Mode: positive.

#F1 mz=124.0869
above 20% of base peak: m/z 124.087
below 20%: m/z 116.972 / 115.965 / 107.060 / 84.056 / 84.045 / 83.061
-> Ion formula C6H10N3+; adduct and structure open. tR 560 s.

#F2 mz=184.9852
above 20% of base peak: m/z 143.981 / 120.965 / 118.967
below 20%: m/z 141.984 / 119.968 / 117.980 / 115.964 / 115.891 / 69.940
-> Likely inorganic or metal-containing ion. Confidence 0.80. tR 575 s.

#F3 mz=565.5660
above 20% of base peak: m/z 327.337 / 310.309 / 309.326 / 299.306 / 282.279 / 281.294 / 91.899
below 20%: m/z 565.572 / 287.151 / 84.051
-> [M+H]+ of C36H72N2O2; probably N-[2-(hexadecanoylamino)ethyl]octadecanamide, CCCCCCCCCCCCCCCCCC(=O)NCCNC(=O)CCCCCCCCCCCCCCC or a near isomer. Class: Fatty Acyls. Confidence 0.73. tR 584 s.
Fragment ions: 282.279 C18H36NO+ | 299.306 C18H39N2O+ | 309.326 C20H41N2+ | 310.309 C20H40NO+ | 327.337 C20H43N2O+ | 565.572 C36H73N2O2+ precursor
Chance of each structure for C36H72N2O2 [M+H]+: 0.73 N-[2-(hexadecanoylamino)ethyl]octadecanamide, CCCCCCCCCCCCCCCCCC(=O)NCCNC(=O)CCCCCCCCCCCCCCC | 0.27 none of these

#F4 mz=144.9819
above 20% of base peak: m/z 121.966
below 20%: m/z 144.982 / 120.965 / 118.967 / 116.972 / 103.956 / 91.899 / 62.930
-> Likely inorganic or metal-containing ion. Confidence 0.80. tR 588 s.

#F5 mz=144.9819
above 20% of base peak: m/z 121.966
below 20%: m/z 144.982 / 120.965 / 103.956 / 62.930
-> Likely inorganic or metal-containing ion. Confidence 0.80. tR 618 s.

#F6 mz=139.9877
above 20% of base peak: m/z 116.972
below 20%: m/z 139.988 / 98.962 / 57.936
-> Likely inorganic or metal-containing ion. Confidence 0.80. tR 632 s.

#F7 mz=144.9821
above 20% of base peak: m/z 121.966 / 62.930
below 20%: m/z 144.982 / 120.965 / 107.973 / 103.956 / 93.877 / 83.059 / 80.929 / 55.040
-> Likely inorganic or metal-containing ion. Confidence 0.80. tR 678 s.

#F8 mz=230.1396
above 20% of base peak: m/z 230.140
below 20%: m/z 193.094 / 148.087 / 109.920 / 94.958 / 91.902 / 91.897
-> Ion formula C12H16N5+; adduct and structure open. A better scan would help confirm this. tR 703 s.

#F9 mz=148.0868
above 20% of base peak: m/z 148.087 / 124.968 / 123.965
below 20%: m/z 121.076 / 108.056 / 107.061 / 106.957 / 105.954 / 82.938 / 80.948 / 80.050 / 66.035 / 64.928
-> Best ion formula, uncertain: C8H10N3+. May be an in-source fragment. tR 706 s.

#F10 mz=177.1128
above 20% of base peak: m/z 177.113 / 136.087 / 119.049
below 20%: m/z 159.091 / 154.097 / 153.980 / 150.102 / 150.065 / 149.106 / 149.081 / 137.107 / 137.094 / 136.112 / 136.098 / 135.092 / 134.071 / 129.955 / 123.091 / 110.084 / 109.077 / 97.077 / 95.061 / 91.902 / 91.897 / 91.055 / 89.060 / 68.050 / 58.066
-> Best ion formula, uncertain: C9H13N4+. Confidence 0.75. tR 706 s.
Fragment ions: 58.066 C3H8N+ | 68.050 C4H6N+ | 91.055 C7H7+ loss of C2H6N4 | 95.061 C5H7N2+ loss of C4H6N2 | 97.077 C5H9N2+ loss of C4H4N2 | 109.077 C6H9N2+ loss of C3H4N2 | 123.091 C7H11N2+ loss of C2H2N2 | 134.071 C7H8N3+ loss of C2H5N | 135.092 C8H11N2+ loss of CH2N2 | 136.087 C7H10N3+ loss of C2H3N | 137.094 C7H11N3+• | 137.107 C8H13N2+ loss of CN2 | 149.081 C7H9N4+ loss of C2H4 | 150.102 C8H12N3+ loss of HCN | 177.113 C9H13N4+ precursor

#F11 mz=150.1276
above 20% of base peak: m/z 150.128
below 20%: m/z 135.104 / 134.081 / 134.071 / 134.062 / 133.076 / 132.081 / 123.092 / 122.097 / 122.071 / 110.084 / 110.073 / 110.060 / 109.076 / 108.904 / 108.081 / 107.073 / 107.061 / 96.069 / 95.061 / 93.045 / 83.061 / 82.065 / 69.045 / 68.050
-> Ion formula C10H16N+; adduct and structure open. tR 707 s.

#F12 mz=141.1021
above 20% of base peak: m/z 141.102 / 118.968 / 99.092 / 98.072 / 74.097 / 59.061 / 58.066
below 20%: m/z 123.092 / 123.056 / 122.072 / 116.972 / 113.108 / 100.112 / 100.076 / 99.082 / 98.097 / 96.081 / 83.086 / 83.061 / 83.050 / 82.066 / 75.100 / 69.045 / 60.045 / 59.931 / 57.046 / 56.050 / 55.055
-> Likely formula C7H12N2O ([M+H]+, ion C7H13N2O+). Confidence 0.89. tR 708 s.
Fragment ions: 55.055 C4H7+ loss of C3H6N2O | 56.050 C3H6N+ loss of C4H7NO | 57.046 C2H5N2+ loss of C5H8O | 58.066 C3H8N+ loss of C4H5NO | 59.061 C2H7N2+ loss of C5H6O | 60.045 C2H6NO+ loss of C5H7N | 69.045 C3H5N2+ loss of C4H8O | 74.097 C4H12N+ loss of C3HNO | 82.066 C5H8N+ loss of C2H5NO | 83.050 C5H7O+ loss of C2H6N2 | 83.061 C4H7N2+ loss of C3H6O | 83.086 C6H11+ loss of CH2N2O | 96.081 C6H10N+ loss of CH3NO | 98.097 C6H12N+ loss of HNCO | 99.092 C5H11N2+ loss of C2H2O | 100.076 C5H10NO+ loss of C2H3N | 113.108 C6H13N2+ loss of CO | 123.092 C7H11N2+ loss of H2O | 141.102 C7H13N2O+ precursor

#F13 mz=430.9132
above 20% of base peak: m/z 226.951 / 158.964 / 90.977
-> Probably not a sample metabolite as such: salt cluster ion, C6H6O12Na7+. Confidence 0.84. tR 709 s.

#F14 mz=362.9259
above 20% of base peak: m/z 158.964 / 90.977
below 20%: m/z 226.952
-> Probably not a sample metabolite as such: salt cluster ion, C5H5O10Na6+. Confidence 0.94. tR 709 s.

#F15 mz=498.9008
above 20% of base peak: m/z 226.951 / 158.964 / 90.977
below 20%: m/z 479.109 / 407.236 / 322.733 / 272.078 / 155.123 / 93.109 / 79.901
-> Probably not a sample metabolite as such: salt cluster ion, C7H3O10F6Na6+. Confidence 0.96. tR 710 s.

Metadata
Organism or sample type: Rattus norvegicus
MS platform: Q Exactive
Sample: strain: Sprague Dawley; extract: methanol-water methanol-water (1:1); treatment: prebiotic diet (GOS and polydextrose); method: C18 reverse phase, positive mode, Q Exactive; latitude and longitude as deposited: 42.06 N, 87.67 W; time: time point 1; material: feces
Project: ONR Primary - Stool and Plasma
Tags: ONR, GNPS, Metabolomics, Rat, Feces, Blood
